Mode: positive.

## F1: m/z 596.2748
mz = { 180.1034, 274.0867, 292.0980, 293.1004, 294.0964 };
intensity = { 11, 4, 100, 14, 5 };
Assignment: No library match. Ranked ion formulas (unconfirmed): C29H42NO12+ (92% of fragment height). It comes off at 3.7 min.

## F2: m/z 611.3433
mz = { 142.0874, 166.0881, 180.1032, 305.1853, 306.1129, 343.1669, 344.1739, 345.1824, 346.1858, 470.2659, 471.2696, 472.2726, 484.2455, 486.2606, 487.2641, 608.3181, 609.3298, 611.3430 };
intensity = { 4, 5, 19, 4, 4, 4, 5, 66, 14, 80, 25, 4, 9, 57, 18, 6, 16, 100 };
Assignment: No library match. No formula scored well. It comes off at 3.7 min.

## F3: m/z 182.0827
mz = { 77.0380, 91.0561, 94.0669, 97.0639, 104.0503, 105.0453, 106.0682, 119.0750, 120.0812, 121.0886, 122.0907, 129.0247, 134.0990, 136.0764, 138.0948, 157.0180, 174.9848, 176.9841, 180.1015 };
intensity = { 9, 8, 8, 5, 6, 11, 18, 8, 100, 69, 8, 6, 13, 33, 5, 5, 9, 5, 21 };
label = ["C6H5+", "C7H7+", "C6H8N+", "", "C7H6N+", "", "", "", "C8H10N+", "C8H11N+•", "", "", "", "C8H10NO+", "", "", "", "", ""]
Assignment: C9H12NO3+; most likely C9H11NO3 as [M+H]+. No structure assigned. Class: Carboxylic acids and derivatives. A better scan would help confirm this. (p = 0.82). It comes off at 3.8 min.
Candidates for C9H11NO3 [M+H]+, with the chance of each: Tyrosine, NC(Cc1ccc(O)cc1)C(=O)O, p=0.19; 3-Hydroxyphenylalanine, NC(Cc1cccc(O)c1)C(=O)O, p=0.03; none of these, p=0.78

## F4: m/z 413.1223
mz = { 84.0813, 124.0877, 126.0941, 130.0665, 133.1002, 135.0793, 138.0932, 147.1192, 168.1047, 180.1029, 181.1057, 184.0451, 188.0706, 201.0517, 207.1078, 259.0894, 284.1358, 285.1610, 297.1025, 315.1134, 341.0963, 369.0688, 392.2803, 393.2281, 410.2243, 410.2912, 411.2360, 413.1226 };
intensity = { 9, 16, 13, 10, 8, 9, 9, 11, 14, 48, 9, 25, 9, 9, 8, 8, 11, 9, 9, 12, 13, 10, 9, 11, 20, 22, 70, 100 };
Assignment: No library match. No formula scored well. Small ions: 147.1192 C11H15+, 138.0932 C8H12NO+, 130.0665 C9H8N+, 84.0813 C5H10N+. It comes off at 3.8 min.

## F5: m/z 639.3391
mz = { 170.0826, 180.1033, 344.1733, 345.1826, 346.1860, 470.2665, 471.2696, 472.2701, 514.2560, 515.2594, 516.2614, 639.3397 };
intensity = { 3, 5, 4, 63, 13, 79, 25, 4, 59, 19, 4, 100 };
label = ["C8H12NO3+", "C10H14NO2+", "C16H26NO7+", "C19H25N2O4+", "", "C26H36N3O5+", "", "", "C27H36N3O7+", "", "", "C34H47N4O8+ precursor"]
Assignment: Tentative composition C34H47N4O8+. (p = 0.66). It comes off at 3.9 min.

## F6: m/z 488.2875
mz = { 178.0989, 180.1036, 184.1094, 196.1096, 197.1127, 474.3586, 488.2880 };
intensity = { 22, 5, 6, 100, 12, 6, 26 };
label = ["C11H14O2+•", "", "", "C11H16O3+•", "", "", "C24H42NO9+ precursor"]
Assignment: Tentative composition C24H42NO9+. May be an in-source fragment. (p = 0.53). It comes off at 3.9 min.

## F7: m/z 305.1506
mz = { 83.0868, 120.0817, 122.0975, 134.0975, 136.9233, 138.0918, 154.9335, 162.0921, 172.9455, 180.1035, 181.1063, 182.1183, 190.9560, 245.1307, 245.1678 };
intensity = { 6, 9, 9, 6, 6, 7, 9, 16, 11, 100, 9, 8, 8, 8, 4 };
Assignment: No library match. No formula scored well. Small ions: 134.0975 C9H12N+, 122.0975 C8H12N+, 120.0817 C8H10N+, 83.0868 C6H11+. It comes off at 4.2 min.

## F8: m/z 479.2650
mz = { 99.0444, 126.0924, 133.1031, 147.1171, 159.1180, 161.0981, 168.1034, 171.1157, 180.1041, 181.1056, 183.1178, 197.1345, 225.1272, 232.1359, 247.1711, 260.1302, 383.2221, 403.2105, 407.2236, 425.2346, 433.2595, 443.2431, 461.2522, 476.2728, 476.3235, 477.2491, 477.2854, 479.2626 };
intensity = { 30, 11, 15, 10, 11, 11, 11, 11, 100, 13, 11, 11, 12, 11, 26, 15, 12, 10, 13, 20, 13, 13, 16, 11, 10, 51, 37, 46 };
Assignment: Tentative composition C26H39O8+. A better scan would help confirm this. It comes off at 4.2 min.

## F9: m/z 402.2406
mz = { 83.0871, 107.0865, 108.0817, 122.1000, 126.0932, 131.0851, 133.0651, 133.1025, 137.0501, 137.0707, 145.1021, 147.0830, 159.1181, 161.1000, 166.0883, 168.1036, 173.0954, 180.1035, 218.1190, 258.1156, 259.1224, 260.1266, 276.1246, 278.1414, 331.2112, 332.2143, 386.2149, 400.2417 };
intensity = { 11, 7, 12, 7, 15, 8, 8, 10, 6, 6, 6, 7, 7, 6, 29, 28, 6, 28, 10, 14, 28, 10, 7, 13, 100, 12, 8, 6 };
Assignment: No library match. No formula scored well. Small ions: 159.1181 C12H15+, 145.1021 C11H13+, 133.1025 C10H13+, 126.0932 C7H12NO+, 108.0817 C7H10N+, 107.0865 C8H11+, 83.0871 C6H11+. It comes off at 4.2 min.

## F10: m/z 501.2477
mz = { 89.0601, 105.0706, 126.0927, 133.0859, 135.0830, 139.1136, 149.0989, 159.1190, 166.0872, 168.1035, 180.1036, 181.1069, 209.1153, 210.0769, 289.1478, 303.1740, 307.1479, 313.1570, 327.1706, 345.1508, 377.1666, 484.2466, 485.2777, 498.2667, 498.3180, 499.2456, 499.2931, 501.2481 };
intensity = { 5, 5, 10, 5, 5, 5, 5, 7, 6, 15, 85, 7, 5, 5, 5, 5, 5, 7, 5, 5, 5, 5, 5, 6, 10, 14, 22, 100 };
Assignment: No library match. No formula scored well. Small ions: 159.1190 C12H15+, 139.1136 C9H15O+, 105.0706 C8H9+, 89.0601 C4H9O2+. It comes off at 4.2 min.

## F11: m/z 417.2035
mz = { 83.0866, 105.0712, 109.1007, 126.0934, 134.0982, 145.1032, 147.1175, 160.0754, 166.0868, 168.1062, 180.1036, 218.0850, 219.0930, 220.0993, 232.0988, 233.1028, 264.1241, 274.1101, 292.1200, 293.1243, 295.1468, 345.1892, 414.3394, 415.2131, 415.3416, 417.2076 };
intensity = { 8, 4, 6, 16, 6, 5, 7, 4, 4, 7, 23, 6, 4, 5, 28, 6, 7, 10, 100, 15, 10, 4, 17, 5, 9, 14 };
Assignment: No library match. No formula scored well. Small ions: 147.1175 C11H15+, 145.1032 C11H13+, 134.0982 C9H12N+, 126.0934 C7H12NO+, 83.0866 C6H11+. It comes off at 4.3 min.

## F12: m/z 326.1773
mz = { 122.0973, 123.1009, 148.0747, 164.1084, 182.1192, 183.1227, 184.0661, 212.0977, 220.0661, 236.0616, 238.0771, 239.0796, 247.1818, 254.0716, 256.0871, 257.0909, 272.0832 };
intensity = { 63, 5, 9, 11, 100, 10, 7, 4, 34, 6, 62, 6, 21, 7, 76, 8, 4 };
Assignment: Tentative composition C20H24NO3+. Some main peaks are unassigned, so the spectrum may be mixed. It comes off at 4.4 min.

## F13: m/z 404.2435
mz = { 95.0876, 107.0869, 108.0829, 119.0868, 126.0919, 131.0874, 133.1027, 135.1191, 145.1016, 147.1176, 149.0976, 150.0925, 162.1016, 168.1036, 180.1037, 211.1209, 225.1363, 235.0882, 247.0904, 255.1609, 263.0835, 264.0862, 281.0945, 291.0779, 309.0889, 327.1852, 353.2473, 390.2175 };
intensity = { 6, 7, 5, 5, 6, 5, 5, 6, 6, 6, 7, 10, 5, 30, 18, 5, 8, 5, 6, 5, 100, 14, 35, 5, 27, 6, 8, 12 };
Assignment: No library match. No formula scored well. Small ions: 147.1176 C11H15+, 135.1191 C10H15+, 133.1027 C10H13+, 131.0874 C10H11+, 108.0829 C7H10N+, 107.0869 C8H11+. It comes off at 4.4 min.

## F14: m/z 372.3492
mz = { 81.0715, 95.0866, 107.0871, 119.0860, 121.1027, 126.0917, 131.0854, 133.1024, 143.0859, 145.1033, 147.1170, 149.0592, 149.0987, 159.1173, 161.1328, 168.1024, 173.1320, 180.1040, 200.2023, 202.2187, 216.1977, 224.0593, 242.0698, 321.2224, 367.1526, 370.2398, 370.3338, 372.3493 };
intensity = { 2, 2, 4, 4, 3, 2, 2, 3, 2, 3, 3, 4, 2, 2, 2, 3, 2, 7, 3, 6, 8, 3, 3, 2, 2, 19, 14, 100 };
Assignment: Tentative composition C22H46NO3+. The call may need more than this one scan. It comes off at 4.5 min.

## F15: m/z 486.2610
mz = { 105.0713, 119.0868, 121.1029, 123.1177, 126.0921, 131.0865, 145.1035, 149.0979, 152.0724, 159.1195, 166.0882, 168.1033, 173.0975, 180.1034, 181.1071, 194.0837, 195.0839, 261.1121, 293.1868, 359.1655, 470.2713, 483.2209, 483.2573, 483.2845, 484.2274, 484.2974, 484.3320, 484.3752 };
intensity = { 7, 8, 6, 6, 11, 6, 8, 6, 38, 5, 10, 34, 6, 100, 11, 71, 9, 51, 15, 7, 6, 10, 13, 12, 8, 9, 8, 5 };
label = ["C8H9+", "C9H11+", "C9H13+", "C9H15+", "C7H12NO+", "C10H11+", "C11H13+", "C10H13O+", "C8H10NO2+", "", "C9H12NO2+", "C9H14NO2+", "C12H13O+", "C10H14NO2+", "", "C10H12NO3+", "", "", "C16H25N2O3+", "", "", "", "", "", "", "", "", ""]
Assignment: C26H36N3O6+; most likely C26H35N3O6 as [M+H]+. No structure assigned. (p = 0.73). It comes off at 4.5 min.
Candidates for C26H35N3O6 [M+H]+, with the chance of each: CCC1C(=O)NC(Cc2[nH]c(Cc3[nH]c(C=O)c(C)c3CCC(=O)O)c(CCC(=O)O)c2C)C1C (in silico), p=0.12; none of these, p=0.88

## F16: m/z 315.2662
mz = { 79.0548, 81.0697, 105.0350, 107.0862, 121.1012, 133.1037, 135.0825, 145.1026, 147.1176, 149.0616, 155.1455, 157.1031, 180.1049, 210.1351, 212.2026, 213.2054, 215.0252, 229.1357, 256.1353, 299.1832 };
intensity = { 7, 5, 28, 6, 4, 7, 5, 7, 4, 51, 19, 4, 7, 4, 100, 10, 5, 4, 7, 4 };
label = ["C6H7+", "C6H9+", "C7H5O+", "C8H11+", "C9H13+", "", "C9H11O+", "C11H13+", "C11H15+", "C9H9O2+", "C10H19O+", "C12H13+", "", "", "C13H26NO+", "", "", "", "", ""]
Assignment: [M+H]+ of C17H34N2O3; best candidate, uncertain: carboxymethyl-[3-(decanoylamino)propyl]-dimethylazanium, CCCCCCCCCC(=O)NCCC[N+](C)(C)CC(=O)O. A better scan would help confirm this. (p = 0.50). It comes off at 4.5 min.
Candidates for C17H35N2O3 [M+H]+, with the chance of each: carboxymethyl-[3-(decanoylamino)propyl]-dimethylazanium, CCCCCCCCCC(=O)NCCC[N+](C)(C)CC(=O)O, p=0.50; none of these, p=0.50

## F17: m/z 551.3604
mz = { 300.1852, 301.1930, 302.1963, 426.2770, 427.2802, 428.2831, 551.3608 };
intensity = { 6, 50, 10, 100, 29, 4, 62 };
label = ["", "C18H25N2O2+", "", "C25H36N3O3+", "", "", "C32H47N4O4+ precursor"]
Assignment: Tentative composition C32H47N4O4+. (p = 0.50). It comes off at 4.6 min.

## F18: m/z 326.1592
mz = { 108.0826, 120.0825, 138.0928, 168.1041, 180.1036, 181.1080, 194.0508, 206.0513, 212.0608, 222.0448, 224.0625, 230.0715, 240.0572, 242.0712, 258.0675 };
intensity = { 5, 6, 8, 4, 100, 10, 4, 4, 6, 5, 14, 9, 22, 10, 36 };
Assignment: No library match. No formula scored well. Small ions: 120.0825 C8H10N+, 108.0826 C7H10N+. It comes off at 4.7 min.

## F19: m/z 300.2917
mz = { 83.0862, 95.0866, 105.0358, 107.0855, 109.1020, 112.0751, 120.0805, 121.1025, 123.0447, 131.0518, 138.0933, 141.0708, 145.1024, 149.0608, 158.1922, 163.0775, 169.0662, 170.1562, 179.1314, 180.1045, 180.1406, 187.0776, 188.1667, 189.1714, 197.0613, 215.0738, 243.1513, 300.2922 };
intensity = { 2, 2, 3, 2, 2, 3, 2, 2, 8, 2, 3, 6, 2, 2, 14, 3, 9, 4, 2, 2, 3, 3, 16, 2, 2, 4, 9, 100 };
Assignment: Tentative composition C18H38NO2+. It comes off at 4.7 min.

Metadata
Species: Homo sapiens
Mass spectrometer: impact
Material: Stool
Method: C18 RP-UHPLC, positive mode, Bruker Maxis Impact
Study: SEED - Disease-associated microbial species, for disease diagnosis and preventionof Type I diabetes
